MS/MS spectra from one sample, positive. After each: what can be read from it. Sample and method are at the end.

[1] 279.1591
#1 [56.895,24]
#2 [56.998,22]
#3 [115.849,28]
#4 [121.100,30] (C9H13+)
#5 [123.928,28]
#6 [161.962,27]
#7 [167.033,36] (C8H7O4+)
#8 [191.106,27] (C12H15O2+ loss of C4H8O2)
#9 [201.090,24] (C13H13O2+ loss of C3H10O2)
#10 [205.121,27] (C13H17O2+ loss of C3H6O2)
#11 [219.100,56] (C13H15O3+ loss of C3H8O)
#12 [220.991,30]
#13 [233.116,78] (C14H17O3+ loss of C2H6O)
#14 [233.152,39] (C15H21O2+ loss of CH2O2)
#15 [261.110,97]
#16 [261.145,33]
#17 [263.707,26]
#18 [279.159,100] (C16H23O4+ (precursor))
ID: The ion is C16H23O4+. (p = 0.96). RT 15.9 min.

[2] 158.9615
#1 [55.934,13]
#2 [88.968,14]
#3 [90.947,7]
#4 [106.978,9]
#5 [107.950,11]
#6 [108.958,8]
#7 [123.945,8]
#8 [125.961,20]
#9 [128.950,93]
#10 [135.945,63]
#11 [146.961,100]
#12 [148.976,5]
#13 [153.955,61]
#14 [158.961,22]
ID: Likely inorganic or metal-containing ion. (p = 0.80). RT 14.7 min.

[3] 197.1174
#1 [54.010,3]
#2 [76.911,3]
#3 [102.038,2]
#4 [107.085,6] (C8H11+ loss of C3H6O3)
#5 [133.101,8] (C10H13+ loss of CH2O2 + H2O)
#6 [135.116,22] (C10H15+ loss of CH2O3)
#7 [137.059,5] (C8H9O2+ loss of C3H8O)
#8 [137.096,7] (C9H13O+ loss of C2H4O2)
#9 [151.075,10] (C9H11O2+ loss of C2H6O)
#10 [151.111,7] (C10H15O+ loss of CH2O2)
#11 [155.094,10]
#12 [161.096,10] (C11H13O+ loss of 2 H2O)
#13 [169.100,6]
#14 [179.106,55] (C11H15O2+ loss of H2O)
#15 [181.957,3]
#16 [185.039,3]
#17 [187.006,3]
#18 [187.053,3]
#19 [197.117,100] (C11H17O3+ (precursor))
ID: [M+H]+ of C11H16O3; best candidate, uncertain: Loliolide, CC1(C)CC(O)CC2(C)OC(=O)C=C12. (p = 0.52). RT 15.1 min.
Ranked candidates for C11H16O3 [M+H]+: Loliolide, CC1(C)CC(O)CC2(C)OC(=O)C=C12: 52% | not listed: 48%

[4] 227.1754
#1 [55.906,1]
#2 [60.007,1] (CH2NO2+)
#3 [65.883,2]
#4 [71.085,2] (C5H11+)
#5 [94.935,1]
#6 [100.111,8] (C6H14N+)
#7 [102.016,2]
#8 [108.911,1]
#9 [109.133,1]
#10 [114.091,3] (C6H12NO+)
#11 [134.045,2]
#12 [199.111,3]
#13 [209.164,20] (C12H21N2O+ loss of H2O)
#14 [218.930,2]
#15 [227.174,100] (C12H23N2O2+ (precursor))
ID: C12H23N2O2+; most likely C12H22N2O2 as [M+H]+. No structure assigned. A better scan would help confirm this. (p = 0.72). RT 15.3 min.
Ranked candidates for C12H22N2O2 [M+H]+: 1,8-diazacyclotetradeca-7,14-diene-7,14-diol, OC1=NCCCCCC(O)=NCCCCC1: 20% | 1,8-diazacyclotetradecane-2,7-dione, O=C1CCCCC(=O)NCCCCCCN1: 4% | not listed: 76%

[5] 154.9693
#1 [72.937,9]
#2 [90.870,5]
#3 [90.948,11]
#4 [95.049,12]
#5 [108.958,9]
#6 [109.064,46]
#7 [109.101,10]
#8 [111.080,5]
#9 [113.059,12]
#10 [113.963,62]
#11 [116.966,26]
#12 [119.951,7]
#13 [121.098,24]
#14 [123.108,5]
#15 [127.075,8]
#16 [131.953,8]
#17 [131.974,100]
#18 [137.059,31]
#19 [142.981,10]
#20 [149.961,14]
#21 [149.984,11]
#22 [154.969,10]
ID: Likely inorganic or metal-containing ion. (p = 0.80). RT 14.9 min.

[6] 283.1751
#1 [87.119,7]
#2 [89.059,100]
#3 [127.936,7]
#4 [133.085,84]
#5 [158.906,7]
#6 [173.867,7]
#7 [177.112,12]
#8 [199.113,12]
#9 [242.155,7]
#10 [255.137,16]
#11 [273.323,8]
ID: Ranked ion formulas (unconfirmed): C12H27O7+ 0.71. Top candidate: [M+H]+ of C12H26O7. If C12H27O7+: assigned ions: 177.112 C8H17O4+, 133.085 C6H13O3+, 89.059 C4H9O2+. RT 15.9 min.

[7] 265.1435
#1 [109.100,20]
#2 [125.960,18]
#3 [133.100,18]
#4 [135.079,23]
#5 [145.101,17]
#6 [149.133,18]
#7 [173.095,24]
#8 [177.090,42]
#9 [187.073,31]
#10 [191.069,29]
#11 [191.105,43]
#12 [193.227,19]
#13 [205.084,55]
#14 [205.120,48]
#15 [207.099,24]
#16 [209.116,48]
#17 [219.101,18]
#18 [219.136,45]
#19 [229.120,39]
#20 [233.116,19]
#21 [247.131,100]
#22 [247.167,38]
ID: The ion is C15H21O4+. RT 15.1 min.

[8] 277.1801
#1 [138.055,2]
#2 [189.090,2] (C12H13O2+ loss of C5H12O)
#3 [221.117,5] (C13H17O3+ loss of C4H8)
#4 [231.138,4] (C15H19O2+ loss of C2H6O)
#5 [235.169,48] (C15H23O2+ loss of C2H2O)
#6 [241.260,2]
#7 [259.132,5]
#8 [277.179,100] (C17H25O3+ (precursor))
ID: The ion is C17H25O3+. A better scan would help confirm this. (p = 0.98). RT 15.2 min.
Ranked candidates for C17H24O3 [M+H]+: shogaol, CCCCCC=CC(=O)CCc1ccc(O)c(OC)c1: 12% | not listed: 88%

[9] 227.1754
#1 [55.895,1]
#2 [96.081,2] (C6H10N+)
#3 [100.111,4] (C6H14N+)
#4 [110.904,1]
#5 [114.091,2] (C6H12NO+)
#6 [123.044,1] (C7H7O2+)
#7 [123.081,1] (C8H11O+)
#8 [141.024,1]
#9 [145.190,1]
#10 [185.095,2]
#11 [199.112,2]
#12 [209.096,1]
#13 [209.134,2]
#14 [209.164,15] (C12H21N2O+ loss of H2O)
#15 [218.047,1]
#16 [227.176,100] (C12H23N2O2+ (precursor))
ID: C12H23N2O2+; most likely C12H22N2O2 as [M+H]+. No structure assigned. (p = 0.74). RT 16.0 min.
Ranked candidates for C12H22N2O2 [M+H]+: 1,8-diazacyclotetradeca-7,14-diene-7,14-diol, OC1=NCCCCCC(O)=NCCCCC1: 19% | 1,8-diazacyclotetradecane-2,7-dione, O=C1CCCCC(=O)NCCCCCCN1: 5% | not listed: 76%

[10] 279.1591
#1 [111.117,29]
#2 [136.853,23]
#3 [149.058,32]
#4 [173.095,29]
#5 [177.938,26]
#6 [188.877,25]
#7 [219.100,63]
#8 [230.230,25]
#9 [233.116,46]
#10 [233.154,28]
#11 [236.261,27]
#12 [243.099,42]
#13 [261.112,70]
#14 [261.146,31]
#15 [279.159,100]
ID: The ion is C16H23O4+. RT 15.4 min.

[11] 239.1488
#1 [89.059,100] (C4H9O2+)
#2 [107.070,6] (C4H11O3+)
#3 [130.087,6]
#4 [133.085,66] (C6H13O3+)
#5 [151.075,6] (C9H11O2+ loss of CH12O4)
#6 [151.096,13] (C6H15O4+ loss of C4H8O2)
#7 [175.112,6]
#8 [176.913,4]
#9 [177.112,7] (C8H17O4+ loss of C2H6O2)
#10 [179.070,11]
#11 [179.107,10]
#12 [183.117,5]
#13 [193.084,5]
#14 [193.122,10]
#15 [195.122,7] (C8H19O5+ loss of C2H4O)
#16 [207.064,5]
#17 [207.101,5]
#18 [221.116,17]
#19 [221.154,6]
#20 [239.148,28] (C10H23O6+ (precursor))
ID: [M+H]+ of C10H22O6; a weak lead is pentaethylene glycol, OCCOCCOCCOCCOCCO or something close to it. A better scan would help confirm this. (p = 0.54). RT 15.0 min.
Ranked candidates for C10H22O6 [M+H]+: pentaethylene glycol, OCCOCCOCCOCCOCCO: 35% | not listed: 65%

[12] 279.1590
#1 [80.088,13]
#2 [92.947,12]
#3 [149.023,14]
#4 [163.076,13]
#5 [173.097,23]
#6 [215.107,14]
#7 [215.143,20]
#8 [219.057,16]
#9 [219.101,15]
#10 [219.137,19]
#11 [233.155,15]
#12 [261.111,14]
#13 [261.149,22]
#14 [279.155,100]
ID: The ion is C16H23O4+. RT 14.8 min.

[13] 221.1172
#1 [78.920,3]
#2 [90.122,3]
#3 [120.138,3]
#4 [121.065,4] (C8H9O+)
#5 [128.941,3]
#6 [133.101,4] (C10H13+ loss of C3H4O3)
#7 [147.080,4] (C10H11O+ loss of C3H6O2)
#8 [155.077,3]
#9 [161.059,5] (C10H9O2+ loss of C3H8O)
#10 [161.096,6] (C11H13O+ loss of C2H4O2)
#11 [165.054,30] (C9H9O3+ loss of C4H8)
#12 [175.075,4] (C11H11O2+ loss of C2H6O)
#13 [175.111,10] (C12H15O+ loss of CH2O2)
#14 [179.106,25] (C11H15O2+ loss of C2H2O)
#15 [182.839,3]
#16 [193.085,3] (C11H13O3+ loss of C2H4)
#17 [193.122,6] (C12H17O2+ loss of CO)
#18 [203.070,5]
#19 [203.105,9]
#20 [203.144,4]
#21 [204.849,3]
#22 [221.115,100] (C13H17O3+ (precursor))
ID: C13H17O3+; most likely C13H16O3 as [M+H]+. No structure assigned. (p = 0.76). RT 15.3 min.

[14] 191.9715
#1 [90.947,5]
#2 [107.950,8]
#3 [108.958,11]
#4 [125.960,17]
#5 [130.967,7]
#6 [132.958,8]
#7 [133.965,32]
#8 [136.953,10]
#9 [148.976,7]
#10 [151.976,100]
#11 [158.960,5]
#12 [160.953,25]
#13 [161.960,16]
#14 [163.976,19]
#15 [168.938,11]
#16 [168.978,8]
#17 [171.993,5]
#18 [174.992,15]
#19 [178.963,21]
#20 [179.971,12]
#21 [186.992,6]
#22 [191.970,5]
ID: Likely inorganic or metal-containing ion. (p = 0.80). RT 14.6 min.

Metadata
Source given for the study: environmental samples
Instrument: LTQ Orbitrap Elite
Material: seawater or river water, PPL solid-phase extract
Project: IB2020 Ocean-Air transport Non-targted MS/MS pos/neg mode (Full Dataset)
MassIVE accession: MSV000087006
